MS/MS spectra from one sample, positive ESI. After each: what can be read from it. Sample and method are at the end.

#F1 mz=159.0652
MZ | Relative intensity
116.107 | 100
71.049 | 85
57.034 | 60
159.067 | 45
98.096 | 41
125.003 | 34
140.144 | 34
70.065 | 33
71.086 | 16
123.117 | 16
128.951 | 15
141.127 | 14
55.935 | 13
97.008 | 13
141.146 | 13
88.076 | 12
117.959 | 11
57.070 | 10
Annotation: By mass alone: 71.086 C5H11+, 71.049 C4H7O+, 57.070 C4H9+, 57.034 C3H5O+. Retention 3.8 min.

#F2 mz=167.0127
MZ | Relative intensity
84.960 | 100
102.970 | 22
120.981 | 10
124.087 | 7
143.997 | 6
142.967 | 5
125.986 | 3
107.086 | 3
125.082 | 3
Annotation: Likely calcium adduct ion: CaC5H7N2O2+. Retention 3.9 min.

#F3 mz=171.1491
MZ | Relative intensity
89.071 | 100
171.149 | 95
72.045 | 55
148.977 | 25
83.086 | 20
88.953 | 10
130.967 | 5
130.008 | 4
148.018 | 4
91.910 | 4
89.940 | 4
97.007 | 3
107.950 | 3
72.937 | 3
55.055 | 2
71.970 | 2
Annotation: Ion C9H19N2O+, likely [M+H]+ of C9H18N2O; structure open. A better scan would help confirm this. Retention 3.9 min.
Assigned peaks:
- 171.149: C9H19N2O+ precursor
- 89.071: C3H9N2O+ (loss of C6H10)
- 83.086: C6H11+ (loss of C3H8N2O)
- 72.045: C3H6NO+ (loss of C6H13N)
Candidates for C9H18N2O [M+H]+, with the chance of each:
- 3-Cyclohexyl-1,1-dimethylurea, CN(C)C(=O)NC1CCCCC1, p=45%
- not listed, p=55%

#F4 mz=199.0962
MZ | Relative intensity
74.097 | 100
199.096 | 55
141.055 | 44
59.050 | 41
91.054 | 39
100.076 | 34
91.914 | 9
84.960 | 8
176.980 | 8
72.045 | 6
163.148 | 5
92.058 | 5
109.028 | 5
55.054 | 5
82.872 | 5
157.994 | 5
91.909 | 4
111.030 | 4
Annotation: Ion C10H15O4+, likely [M+H]+ of C10H14O4; structure open. Retention 4.0 min.

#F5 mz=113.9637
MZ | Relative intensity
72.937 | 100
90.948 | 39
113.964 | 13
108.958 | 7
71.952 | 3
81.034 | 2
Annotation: Likely iron adduct ion: FeC2H4NO+. Retention 4.1 min.

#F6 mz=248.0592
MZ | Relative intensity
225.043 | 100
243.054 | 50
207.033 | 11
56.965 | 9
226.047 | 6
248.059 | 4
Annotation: Reads as siloxane background ion. Retention 4.2 min.

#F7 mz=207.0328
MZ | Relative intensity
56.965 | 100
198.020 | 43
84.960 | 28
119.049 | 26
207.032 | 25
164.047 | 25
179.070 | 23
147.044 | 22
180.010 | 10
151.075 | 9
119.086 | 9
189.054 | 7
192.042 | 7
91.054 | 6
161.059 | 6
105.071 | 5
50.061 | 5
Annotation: Likely calcium adduct ion: CaC9H11O3+. Retention 4.2 min.

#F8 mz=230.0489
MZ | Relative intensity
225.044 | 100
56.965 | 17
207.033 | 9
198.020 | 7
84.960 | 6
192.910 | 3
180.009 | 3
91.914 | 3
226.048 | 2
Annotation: Reads as siloxane background ion. Retention 4.2 min.

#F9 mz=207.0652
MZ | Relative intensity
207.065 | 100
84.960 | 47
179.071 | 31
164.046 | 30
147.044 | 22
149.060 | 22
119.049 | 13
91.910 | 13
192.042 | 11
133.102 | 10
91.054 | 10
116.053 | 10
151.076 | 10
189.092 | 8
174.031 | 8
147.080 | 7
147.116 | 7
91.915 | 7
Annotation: Composition C11H11O4+; not identified further. Retention 4.2 min.
Assigned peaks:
- 207.065: C11H11O4+ precursor
- 192.042: C10H8O4+•
- 179.071: C10H11O3+ (loss of CO)
- 174.031: C10H6O3+•
- 164.046: C9H8O3+•
- 151.076: C9H11O2+ (loss of C2O2)
- 149.060: C9H9O2+ (loss of C2H2O2)
- 147.044: C9H7O2+ (loss of C2H4O2)
- 119.049: C8H7O+ (loss of C3H4O3)
- 91.054: C7H7+ (loss of C4H4O4)

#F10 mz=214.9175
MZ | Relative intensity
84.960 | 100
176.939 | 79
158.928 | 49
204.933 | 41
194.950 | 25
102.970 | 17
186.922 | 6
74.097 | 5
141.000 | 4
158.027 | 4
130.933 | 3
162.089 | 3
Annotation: Reads as inorganic or metal-containing ion. Retention 4.2 min.

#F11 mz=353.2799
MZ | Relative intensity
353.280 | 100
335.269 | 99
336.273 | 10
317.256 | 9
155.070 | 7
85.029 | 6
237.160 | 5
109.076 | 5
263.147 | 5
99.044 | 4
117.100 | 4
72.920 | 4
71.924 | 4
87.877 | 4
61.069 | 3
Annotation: Tentative composition C20H37N2O3+. Retention 4.2 min.
Assigned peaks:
- 353.280: C20H37N2O3+ precursor
- 335.269: C20H35N2O2+ (loss of H2O)
- 237.160: C13H21N2O2+ (loss of C7H16O)
- 155.070: C8H11O3+ (loss of C12H26N2)
- 109.076: C6H9N2+
- 99.044: C5H7O2+
- 85.029: C4H5O2+

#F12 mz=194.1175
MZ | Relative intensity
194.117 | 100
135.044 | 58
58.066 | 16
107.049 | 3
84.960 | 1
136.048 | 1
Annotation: [M]+ of C11H16NO2; best candidate, uncertain: (4-carboxyphenyl)methyl-trimethylazanium, C[N+](C)(C)Cc1ccc(C(=O)O)cc1. Retention 4.2 min.
Assigned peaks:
- 194.117: C11H16NO2+ precursor
- 135.044: C8H7O2+ (loss of C3H9N)
- 107.049: C7H7O+ (loss of C4H9NO)
- 58.066: C3H8N+ (loss of C8H8O2)
Candidates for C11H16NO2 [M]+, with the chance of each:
- (4-carboxyphenyl)methyl-trimethylazanium, C[N+](C)(C)Cc1ccc(C(=O)O)cc1, p=58%
- (3-carboxyphenyl)methyl-trimethylazanium, C[N+](C)(C)Cc1cccc(C(=O)O)c1, p=6%
- not listed, p=36%

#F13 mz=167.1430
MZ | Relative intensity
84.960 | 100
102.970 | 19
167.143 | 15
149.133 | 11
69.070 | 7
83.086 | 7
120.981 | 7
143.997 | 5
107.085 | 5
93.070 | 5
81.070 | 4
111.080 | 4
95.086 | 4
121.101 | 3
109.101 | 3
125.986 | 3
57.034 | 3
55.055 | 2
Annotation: Composition C11H19O+; not identified further. Some main peaks are unassigned, so the spectrum may be mixed. Retention 4.2 min.

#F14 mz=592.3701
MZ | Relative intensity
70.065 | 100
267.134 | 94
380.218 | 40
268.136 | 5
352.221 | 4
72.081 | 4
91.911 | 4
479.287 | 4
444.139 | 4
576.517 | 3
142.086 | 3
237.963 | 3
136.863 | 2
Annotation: By mass alone: 70.065 C4H8N+. Retention 4.3 min.

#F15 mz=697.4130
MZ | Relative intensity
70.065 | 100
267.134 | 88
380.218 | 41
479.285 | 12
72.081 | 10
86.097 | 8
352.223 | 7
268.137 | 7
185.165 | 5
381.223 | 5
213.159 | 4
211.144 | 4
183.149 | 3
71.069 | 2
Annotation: By mass alone: 86.097 C5H12N+, 72.081 C4H10N+, 70.065 C4H8N+. Retention 4.3 min.

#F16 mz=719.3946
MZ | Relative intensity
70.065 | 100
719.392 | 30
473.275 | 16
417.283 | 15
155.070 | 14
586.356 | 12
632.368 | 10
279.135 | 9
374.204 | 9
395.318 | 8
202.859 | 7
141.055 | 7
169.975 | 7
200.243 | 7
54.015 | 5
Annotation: By mass alone: 155.070 C8H11O3+, 141.055 C7H9O3+, 70.065 C4H8N+. Retention 4.3 min.

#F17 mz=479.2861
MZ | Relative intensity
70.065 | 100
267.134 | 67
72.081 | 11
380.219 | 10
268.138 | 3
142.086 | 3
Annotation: Tentative composition C24H39N4O6+. Retention 4.3 min.
Assigned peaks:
- 380.219: C19H30N3O5+ (loss of C5H9NO)
- 267.134: C13H19N2O4+
- 72.081: C4H10N+
- 70.065: C4H8N+

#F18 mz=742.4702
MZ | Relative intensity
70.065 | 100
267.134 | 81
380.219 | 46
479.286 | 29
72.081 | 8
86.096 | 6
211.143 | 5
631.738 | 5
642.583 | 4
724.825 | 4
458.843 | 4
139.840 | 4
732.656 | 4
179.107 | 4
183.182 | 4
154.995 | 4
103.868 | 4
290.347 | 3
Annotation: By mass alone: 86.096 C5H12N+, 72.081 C4H10N+, 70.065 C4H8N+. Retention 4.3 min.

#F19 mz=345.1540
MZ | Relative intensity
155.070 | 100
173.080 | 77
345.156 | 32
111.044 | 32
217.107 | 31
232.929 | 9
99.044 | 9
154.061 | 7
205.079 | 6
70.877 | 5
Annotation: Tentative composition C16H25O8+. Retention 4.3 min.
Assigned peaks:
- 345.156: C16H25O8+ precursor
- 217.107: C10H17O5+ (loss of C6H8O3)
- 173.080: C8H13O4+ (loss of C8H12O4)
- 155.070: C8H11O3+ (loss of C8H14O5)
- 111.044: C6H7O2+
- 99.044: C5H7O2+

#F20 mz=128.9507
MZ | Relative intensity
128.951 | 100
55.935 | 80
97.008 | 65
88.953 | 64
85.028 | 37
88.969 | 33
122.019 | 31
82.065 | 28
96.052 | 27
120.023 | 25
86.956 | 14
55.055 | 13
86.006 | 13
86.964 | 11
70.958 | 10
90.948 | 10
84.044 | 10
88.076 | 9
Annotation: Reads as inorganic or metal-containing ion. A better scan would help confirm this. Retention 4.3 min.

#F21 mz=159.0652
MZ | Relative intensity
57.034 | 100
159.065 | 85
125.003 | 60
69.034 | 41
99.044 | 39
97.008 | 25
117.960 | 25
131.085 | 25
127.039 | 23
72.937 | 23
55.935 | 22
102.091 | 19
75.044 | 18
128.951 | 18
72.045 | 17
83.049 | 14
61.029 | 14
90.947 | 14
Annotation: Composition C7H11O4+; not identified further. Retention 4.3 min.

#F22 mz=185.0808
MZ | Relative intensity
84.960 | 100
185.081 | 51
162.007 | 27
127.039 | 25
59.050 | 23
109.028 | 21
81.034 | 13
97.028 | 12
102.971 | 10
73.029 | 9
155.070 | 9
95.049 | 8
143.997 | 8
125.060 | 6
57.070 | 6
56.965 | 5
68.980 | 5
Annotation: Composition C9H13O4+; not identified further. Retention 4.4 min.

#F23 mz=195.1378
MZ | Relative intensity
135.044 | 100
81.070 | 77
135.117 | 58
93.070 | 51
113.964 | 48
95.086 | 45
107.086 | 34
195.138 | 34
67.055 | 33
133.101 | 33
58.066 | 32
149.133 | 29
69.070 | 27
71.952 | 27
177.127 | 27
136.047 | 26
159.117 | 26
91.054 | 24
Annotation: Composition C12H19O2+; not identified further. Retention 4.4 min.
Assigned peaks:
- 195.138: C12H19O2+ precursor
- 177.127: C12H17O+ (loss of H2O)
- 159.117: C12H15+ (loss of 2 H2O)
- 149.133: C11H17+ (loss of CH2O2)
- 135.117: C10H15+ (loss of C2H4O2)
- 133.101: C10H13+ (loss of C2H6O2)
- 107.086: C8H11+ (loss of C4H8O2)
- 95.086: C7H11+ (loss of C5H8O2)
- 93.070: C7H9+ (loss of C5H10O2)
- 91.054: C7H7+ (loss of C5H12O2)
- 81.070: C6H9+ (loss of C6H10O2)
- 69.070: C5H9+ (loss of C7H10O2)
- 67.055: C5H7+ (loss of C7H12O2)

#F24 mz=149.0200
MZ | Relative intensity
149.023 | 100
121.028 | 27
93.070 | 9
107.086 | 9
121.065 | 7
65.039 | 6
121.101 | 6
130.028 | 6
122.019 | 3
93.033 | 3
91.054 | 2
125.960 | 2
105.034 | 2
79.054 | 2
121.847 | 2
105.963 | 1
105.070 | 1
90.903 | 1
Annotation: By mass alone: 93.033 C6H5O+, 65.039 C5H5+. Retention 4.5 min.

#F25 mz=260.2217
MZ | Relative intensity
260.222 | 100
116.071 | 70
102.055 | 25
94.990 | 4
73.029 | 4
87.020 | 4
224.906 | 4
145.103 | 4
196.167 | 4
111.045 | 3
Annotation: Ion C14H30NO3+, likely [M+H]+ of C14H29NO3; structure open. Retention 4.5 min.
Assigned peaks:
- 260.222: C14H30NO3+ precursor
- 116.071: C5H10NO2+ (loss of C9H20O)
- 102.055: C4H8NO2+ (loss of C10H22O)
- 73.029: C3H5O2+ (loss of C11H25NO)

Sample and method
Source: Homo sapiens
Instrument: Q Exactive
Sample: material: saliva; time: 10:00 h; extract: 80% methanol
Dataset: SEED - Saliva Dataset
